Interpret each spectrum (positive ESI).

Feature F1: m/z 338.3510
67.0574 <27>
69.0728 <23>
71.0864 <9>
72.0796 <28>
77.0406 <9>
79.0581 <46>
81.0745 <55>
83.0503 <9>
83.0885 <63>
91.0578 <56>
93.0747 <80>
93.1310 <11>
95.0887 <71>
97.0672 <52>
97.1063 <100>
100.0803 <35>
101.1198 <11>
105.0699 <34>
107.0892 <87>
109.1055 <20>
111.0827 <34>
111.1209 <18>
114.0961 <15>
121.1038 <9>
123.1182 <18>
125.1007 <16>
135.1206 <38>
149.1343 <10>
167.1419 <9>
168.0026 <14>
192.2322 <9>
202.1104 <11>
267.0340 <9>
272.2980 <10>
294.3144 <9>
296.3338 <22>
Fragments with one fitting formula: 123.1182 C9H15+, 105.0699 C8H9+, 83.0503 C5H7O+, 71.0864 C5H11+. tR 11.2 min.

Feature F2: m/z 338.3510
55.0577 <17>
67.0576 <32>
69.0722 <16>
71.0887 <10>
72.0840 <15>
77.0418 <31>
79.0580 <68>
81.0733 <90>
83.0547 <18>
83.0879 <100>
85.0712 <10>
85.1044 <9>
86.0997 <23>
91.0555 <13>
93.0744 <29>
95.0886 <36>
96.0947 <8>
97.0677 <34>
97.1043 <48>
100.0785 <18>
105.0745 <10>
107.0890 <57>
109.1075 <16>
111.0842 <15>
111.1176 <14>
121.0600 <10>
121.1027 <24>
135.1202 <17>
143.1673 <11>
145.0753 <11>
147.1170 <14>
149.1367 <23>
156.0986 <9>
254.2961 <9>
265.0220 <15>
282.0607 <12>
Fragments with one fitting formula: 121.1027 C9H13+, 111.1176 C8H15+, 91.0555 C7H7+. tR 11.2 min.

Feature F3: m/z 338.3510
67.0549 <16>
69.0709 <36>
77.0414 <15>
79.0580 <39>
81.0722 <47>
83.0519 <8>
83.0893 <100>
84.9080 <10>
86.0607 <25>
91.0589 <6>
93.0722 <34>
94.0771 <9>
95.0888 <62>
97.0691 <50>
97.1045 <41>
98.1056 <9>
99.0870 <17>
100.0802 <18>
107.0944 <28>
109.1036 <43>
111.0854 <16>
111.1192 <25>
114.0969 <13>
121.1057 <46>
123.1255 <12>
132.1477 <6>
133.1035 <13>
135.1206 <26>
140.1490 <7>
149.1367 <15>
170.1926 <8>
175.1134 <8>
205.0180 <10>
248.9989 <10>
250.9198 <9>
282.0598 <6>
Fragments with one fitting formula: 86.0607 C4H8NO+, 69.0709 C5H9+, 67.0549 C5H7+. tR 11.2 min.

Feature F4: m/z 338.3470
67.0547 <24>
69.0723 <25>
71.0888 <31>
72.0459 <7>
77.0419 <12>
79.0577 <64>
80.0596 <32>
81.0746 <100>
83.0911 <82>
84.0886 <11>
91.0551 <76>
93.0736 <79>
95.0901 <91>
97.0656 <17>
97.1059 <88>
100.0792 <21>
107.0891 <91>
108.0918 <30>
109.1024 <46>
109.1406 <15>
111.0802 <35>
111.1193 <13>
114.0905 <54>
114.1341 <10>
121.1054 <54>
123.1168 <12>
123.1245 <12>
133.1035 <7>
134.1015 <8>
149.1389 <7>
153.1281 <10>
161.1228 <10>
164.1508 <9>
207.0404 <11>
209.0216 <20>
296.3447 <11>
Fragments with one fitting formula: 109.1024 C8H13+, 97.0656 C6H9O+, 91.0551 C7H7+, 67.0547 C5H7+. Often a marker: 91.0551 (benzyl or tropylium); isomers are possible. tR 11.2 min.

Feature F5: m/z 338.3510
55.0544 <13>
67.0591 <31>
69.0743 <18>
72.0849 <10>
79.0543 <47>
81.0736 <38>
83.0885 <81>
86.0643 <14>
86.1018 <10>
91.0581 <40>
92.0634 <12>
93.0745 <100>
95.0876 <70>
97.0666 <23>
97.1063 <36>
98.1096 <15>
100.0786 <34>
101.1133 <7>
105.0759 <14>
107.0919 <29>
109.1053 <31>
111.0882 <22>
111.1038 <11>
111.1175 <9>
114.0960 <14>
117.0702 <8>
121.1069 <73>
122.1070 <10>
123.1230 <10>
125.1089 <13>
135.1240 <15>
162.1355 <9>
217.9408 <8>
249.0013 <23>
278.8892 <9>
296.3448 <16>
Fragments with one fitting formula: 125.1089 C7H13N2+, 117.0702 C9H9+, 111.1175 C8H15+, 79.0543 C6H7+, 55.0544 C4H7+. tR 11.2 min.

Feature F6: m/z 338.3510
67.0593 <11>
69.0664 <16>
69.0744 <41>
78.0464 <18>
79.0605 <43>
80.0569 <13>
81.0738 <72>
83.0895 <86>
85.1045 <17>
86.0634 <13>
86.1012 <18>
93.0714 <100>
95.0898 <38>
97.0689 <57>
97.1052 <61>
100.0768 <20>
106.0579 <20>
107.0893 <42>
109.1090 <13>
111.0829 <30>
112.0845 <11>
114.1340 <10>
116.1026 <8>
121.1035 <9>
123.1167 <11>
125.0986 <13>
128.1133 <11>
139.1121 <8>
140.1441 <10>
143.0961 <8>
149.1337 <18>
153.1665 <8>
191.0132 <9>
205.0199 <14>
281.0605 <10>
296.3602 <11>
Fragments with one fitting formula: 100.0768 C5H10NO+. tR 11.2 min.

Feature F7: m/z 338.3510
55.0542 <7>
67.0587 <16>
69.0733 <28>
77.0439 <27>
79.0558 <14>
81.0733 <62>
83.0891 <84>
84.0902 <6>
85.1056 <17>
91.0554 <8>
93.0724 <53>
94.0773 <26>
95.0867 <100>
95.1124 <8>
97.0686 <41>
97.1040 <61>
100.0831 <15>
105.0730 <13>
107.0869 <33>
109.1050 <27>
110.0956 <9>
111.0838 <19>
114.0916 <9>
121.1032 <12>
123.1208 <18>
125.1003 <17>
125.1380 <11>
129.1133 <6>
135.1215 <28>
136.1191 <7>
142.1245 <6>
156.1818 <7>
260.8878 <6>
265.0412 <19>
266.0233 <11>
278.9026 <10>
Fragments with one fitting formula: 107.0869 C8H11+, 95.0867 C7H11+, 91.0554 C7H7+, 55.0542 C4H7+. tR 11.3 min.

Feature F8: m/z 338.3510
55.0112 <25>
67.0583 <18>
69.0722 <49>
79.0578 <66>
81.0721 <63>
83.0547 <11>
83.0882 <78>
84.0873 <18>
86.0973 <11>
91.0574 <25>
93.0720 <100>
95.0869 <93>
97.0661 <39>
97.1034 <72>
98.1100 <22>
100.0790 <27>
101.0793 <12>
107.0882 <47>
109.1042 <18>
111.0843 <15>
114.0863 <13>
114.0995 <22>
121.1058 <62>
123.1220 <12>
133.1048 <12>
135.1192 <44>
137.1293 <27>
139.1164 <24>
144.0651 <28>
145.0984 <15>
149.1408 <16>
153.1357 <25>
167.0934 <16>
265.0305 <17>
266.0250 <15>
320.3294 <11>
Fragments with one fitting formula: 97.0661 C6H9O+, 95.0869 C7H11+, 86.0973 C5H12N+. tR 11.3 min.

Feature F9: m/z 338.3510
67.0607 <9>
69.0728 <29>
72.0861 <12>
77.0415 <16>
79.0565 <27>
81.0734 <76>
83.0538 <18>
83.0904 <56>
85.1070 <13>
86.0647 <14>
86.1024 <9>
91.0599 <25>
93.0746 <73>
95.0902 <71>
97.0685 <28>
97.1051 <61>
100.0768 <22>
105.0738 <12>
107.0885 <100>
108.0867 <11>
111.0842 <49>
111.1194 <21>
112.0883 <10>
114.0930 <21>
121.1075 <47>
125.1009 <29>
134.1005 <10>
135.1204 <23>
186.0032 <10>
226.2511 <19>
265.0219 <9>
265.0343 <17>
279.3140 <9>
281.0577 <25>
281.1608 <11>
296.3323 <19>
Fragments with one fitting formula: 100.0768 C5H10NO+. tR 11.3 min.

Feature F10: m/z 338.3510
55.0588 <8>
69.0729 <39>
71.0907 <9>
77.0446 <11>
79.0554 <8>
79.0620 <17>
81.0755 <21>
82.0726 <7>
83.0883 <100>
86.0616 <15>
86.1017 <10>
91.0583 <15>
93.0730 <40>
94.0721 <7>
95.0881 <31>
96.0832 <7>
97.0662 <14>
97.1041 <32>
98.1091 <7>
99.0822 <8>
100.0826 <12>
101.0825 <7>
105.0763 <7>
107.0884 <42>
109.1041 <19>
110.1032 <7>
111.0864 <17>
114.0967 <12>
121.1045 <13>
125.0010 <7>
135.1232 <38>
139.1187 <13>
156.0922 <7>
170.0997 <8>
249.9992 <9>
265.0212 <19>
Fragments with one fitting formula: 101.0825 C3H9N4+, 97.0662 C6H9O+, 79.0554 C6H7+. tR 11.3 min.

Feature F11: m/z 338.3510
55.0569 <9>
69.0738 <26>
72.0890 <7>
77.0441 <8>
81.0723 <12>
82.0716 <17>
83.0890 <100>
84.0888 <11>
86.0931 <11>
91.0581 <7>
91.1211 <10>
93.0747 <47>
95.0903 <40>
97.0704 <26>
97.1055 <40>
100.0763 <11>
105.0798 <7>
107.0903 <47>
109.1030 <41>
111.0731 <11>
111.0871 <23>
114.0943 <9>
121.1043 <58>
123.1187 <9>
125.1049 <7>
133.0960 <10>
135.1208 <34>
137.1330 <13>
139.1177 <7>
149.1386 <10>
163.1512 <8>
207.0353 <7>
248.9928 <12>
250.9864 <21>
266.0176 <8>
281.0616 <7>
Fragments with one fitting formula: 137.1330 C10H17+, 100.0763 C5H10NO+. tR 11.3 min.

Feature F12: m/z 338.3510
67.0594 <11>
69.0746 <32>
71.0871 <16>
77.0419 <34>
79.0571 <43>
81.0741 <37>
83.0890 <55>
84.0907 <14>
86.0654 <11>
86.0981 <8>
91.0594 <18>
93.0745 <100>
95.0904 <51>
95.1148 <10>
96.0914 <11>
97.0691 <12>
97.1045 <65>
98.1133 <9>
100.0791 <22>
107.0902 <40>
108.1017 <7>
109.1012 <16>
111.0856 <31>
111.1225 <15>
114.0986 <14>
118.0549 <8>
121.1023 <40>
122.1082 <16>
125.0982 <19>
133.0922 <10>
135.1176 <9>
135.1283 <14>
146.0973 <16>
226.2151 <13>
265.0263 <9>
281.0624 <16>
Fragments with one fitting formula: 135.1176 C10H15+, 121.1023 C9H13+, 109.1012 C8H13+. tR 11.3 min.

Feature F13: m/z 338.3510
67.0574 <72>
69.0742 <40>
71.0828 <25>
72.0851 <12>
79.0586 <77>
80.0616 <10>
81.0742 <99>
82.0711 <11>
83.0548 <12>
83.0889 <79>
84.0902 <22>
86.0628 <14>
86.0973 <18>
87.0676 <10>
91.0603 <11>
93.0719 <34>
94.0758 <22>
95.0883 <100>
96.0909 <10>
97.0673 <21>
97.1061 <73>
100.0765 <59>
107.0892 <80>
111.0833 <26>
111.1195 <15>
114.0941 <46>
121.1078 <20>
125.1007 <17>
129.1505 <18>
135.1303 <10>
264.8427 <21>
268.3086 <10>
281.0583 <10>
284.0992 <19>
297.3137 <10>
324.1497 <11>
Fragments with one fitting formula: 100.0765 C5H10NO+, 86.0973 C5H12N+. Often a marker: 86.0973 (leucine or isoleucine immonium); isomers are possible. tR 11.3 min.

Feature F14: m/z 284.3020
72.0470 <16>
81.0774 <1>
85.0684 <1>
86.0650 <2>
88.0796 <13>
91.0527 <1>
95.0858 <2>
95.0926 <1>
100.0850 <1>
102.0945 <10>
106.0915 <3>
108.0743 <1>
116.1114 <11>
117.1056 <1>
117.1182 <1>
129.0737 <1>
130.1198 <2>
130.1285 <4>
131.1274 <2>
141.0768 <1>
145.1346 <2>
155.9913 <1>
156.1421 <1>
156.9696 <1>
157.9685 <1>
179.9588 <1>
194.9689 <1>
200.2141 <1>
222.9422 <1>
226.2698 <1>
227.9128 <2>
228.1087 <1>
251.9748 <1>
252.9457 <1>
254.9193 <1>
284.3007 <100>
Not annotated. tR 11.6 min.

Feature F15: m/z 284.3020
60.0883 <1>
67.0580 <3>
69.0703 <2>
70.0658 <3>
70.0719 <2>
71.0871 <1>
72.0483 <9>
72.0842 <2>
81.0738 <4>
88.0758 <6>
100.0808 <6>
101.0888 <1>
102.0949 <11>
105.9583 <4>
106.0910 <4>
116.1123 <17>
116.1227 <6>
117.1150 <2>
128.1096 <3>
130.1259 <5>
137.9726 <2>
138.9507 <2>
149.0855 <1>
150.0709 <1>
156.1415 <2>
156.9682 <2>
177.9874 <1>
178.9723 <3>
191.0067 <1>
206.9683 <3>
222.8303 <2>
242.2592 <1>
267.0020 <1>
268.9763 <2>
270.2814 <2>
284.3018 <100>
Fragments with one fitting formula: 70.0658 C4H8N+, 69.0703 C5H9+. Often a marker: 70.0658 (proline immonium); isomers are possible. tR 11.6 min.

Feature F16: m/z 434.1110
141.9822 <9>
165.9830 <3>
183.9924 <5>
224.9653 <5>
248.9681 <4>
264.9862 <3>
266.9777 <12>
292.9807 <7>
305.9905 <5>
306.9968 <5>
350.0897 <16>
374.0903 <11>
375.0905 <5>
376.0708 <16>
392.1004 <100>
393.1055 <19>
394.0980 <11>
Precursor loses C2H2O to 392.1004, C2H4O2 to 374.0903. tR 11.6 min.

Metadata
Species: Bacillus velezensis and Rhizoctonia solani
Instrument: Xevo G2 Q-Tof
Preparation in this study: Extracts from agar cultures analysed by LC-MS on a Xevo G2 Q-Tof, centroid data; three injections per sample.
Sample: setting: interaction zone; treatment: co-culture with R. solani
Title: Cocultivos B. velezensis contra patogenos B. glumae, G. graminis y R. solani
Keywords: coculture
